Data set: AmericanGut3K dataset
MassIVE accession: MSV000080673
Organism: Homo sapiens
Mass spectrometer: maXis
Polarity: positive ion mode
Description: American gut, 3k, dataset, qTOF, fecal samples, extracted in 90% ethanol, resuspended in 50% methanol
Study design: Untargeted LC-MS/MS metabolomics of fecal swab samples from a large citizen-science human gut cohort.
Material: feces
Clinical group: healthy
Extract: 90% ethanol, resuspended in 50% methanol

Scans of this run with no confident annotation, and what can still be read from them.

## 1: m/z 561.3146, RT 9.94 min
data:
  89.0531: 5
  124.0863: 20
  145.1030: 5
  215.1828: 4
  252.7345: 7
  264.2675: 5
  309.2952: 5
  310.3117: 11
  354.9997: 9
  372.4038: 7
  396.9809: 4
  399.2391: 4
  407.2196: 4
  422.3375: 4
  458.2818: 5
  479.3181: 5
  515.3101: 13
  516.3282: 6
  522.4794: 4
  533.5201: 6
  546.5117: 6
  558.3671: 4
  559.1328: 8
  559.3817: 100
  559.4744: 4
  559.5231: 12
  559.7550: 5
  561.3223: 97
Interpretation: Neutral losses: CH2O2 to 515.3101. Fragments with one fitting formula: 124.0863 C6H10N3+.

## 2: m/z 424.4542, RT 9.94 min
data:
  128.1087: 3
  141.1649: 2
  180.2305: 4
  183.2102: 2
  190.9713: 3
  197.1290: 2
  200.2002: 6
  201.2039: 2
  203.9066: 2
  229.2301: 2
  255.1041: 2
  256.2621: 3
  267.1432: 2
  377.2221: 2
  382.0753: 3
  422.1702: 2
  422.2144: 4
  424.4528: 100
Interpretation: Best ion formula, uncertain: C28H58NO+. This scan alone may not settle the call.

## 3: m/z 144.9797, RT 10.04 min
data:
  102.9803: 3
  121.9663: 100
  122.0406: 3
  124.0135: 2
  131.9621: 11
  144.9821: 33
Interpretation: Likely inorganic or metal-containing ion. (p = 0.80)

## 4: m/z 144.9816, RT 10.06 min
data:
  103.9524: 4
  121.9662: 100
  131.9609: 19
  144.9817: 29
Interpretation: Likely inorganic or metal-containing ion. (p = 0.80)

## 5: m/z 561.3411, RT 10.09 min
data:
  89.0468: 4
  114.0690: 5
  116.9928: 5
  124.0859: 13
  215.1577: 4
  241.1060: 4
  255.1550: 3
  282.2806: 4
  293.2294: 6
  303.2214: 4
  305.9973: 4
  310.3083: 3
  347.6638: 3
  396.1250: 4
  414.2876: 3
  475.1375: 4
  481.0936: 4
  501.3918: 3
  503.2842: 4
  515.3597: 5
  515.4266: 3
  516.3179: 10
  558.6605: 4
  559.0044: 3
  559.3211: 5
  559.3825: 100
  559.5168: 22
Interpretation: Neutral losses: CH3NO to 516.3179. Fragments with one fitting formula: 124.0859 C6H10N3+.

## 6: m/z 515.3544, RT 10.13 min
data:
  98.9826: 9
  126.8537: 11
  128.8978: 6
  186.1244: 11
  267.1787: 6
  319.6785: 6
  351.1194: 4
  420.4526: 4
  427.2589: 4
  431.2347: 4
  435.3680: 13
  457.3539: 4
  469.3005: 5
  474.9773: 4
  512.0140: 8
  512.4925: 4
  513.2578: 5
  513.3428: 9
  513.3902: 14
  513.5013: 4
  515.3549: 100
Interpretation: Best ion formula, uncertain: C28H51O8+. This scan alone may not settle the call.

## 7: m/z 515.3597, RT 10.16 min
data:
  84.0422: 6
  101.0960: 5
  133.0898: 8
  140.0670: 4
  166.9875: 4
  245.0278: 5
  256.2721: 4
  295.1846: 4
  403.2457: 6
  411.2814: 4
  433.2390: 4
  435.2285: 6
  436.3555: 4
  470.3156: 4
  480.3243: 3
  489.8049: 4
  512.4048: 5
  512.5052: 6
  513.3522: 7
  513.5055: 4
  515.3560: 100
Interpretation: Best ion formula, uncertain: C28H51O8+. This scan alone may not settle the call.

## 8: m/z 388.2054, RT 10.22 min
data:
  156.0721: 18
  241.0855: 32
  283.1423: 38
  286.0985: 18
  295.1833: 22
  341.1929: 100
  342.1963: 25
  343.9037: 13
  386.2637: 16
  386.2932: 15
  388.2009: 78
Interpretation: Candidate ion formulas, none certain: C21H30N3O2S+ (68% of fragment height).
